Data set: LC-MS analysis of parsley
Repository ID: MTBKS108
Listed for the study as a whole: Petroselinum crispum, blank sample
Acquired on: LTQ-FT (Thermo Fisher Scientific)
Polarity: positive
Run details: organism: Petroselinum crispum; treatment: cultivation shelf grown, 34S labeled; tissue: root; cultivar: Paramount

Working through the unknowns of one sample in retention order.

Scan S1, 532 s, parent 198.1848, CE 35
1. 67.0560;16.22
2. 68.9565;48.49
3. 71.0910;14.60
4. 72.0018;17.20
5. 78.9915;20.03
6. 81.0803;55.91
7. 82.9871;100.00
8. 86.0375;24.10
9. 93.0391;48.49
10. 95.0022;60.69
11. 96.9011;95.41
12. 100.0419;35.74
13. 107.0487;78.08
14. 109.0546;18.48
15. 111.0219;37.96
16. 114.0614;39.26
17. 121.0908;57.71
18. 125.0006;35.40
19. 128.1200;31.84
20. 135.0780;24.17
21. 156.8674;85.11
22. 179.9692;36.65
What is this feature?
Tentative composition C12H24NO+. A better scan would help confirm this. Some main peaks are unassigned, so the spectrum may be mixed.

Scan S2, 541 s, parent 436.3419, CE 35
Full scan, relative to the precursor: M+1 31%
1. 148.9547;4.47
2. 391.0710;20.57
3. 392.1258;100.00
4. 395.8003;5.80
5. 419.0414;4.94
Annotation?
Tentative composition C26H46NO4+. Some main peaks are unassigned, so the spectrum may be mixed.

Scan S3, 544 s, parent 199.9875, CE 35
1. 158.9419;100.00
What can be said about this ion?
Likely inorganic or metal-containing ion. A better scan would help confirm this. Estimated probability 0.78.

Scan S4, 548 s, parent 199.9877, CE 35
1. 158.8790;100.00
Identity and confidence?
Likely inorganic or metal-containing ion. A better scan would help confirm this. Estimated probability 0.78.

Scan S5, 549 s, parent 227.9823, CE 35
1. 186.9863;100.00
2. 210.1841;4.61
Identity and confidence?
Likely inorganic or metal-containing ion. Estimated probability 0.65.

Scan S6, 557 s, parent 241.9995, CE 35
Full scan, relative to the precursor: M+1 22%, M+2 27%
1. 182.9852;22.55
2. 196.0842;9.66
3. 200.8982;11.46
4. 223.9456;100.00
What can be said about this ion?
Likely inorganic or metal-containing ion. A better scan would help confirm this. Estimated probability 0.78.

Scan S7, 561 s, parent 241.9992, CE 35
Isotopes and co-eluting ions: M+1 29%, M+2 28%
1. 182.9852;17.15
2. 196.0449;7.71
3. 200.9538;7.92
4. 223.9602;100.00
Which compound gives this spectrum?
Likely inorganic or metal-containing ion. Estimated probability 0.80.

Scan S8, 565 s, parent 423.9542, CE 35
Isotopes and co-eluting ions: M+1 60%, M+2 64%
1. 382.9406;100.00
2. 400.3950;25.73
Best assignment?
Likely inorganic or metal-containing ion. A better scan would help confirm this. Estimated probability 0.78.

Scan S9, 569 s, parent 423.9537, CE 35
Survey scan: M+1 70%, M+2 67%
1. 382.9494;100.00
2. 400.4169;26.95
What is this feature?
Likely inorganic or metal-containing ion. A better scan would help confirm this. Estimated probability 0.78.

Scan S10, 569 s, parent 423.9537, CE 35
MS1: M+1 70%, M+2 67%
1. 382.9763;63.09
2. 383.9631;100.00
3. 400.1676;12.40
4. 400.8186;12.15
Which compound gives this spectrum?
Likely inorganic or metal-containing ion. Estimated probability 0.65.

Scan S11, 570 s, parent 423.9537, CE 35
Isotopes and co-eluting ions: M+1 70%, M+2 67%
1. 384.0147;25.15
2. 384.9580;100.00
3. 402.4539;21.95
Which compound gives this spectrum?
Likely inorganic or metal-containing ion. A better scan would help confirm this. Estimated probability 0.78.

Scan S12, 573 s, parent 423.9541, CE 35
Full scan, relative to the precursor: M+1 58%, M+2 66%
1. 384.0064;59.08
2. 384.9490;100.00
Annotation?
Likely inorganic or metal-containing ion. A better scan would help confirm this. Estimated probability 0.78.

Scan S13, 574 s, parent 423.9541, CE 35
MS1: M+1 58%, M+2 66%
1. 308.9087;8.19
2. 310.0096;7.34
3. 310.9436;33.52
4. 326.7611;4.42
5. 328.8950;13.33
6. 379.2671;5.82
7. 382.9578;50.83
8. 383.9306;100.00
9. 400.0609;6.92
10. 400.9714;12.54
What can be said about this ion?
Likely inorganic or metal-containing ion. Estimated probability 0.65.

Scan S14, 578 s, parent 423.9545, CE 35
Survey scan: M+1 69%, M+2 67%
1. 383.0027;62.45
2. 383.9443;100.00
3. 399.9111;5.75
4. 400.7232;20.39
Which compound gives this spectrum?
Likely inorganic or metal-containing ion. Estimated probability 0.65.

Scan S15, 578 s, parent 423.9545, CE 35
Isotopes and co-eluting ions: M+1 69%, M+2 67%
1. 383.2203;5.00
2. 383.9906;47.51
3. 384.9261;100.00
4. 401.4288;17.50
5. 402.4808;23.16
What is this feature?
Likely inorganic or metal-containing ion. A better scan would help confirm this. Estimated probability 0.78.
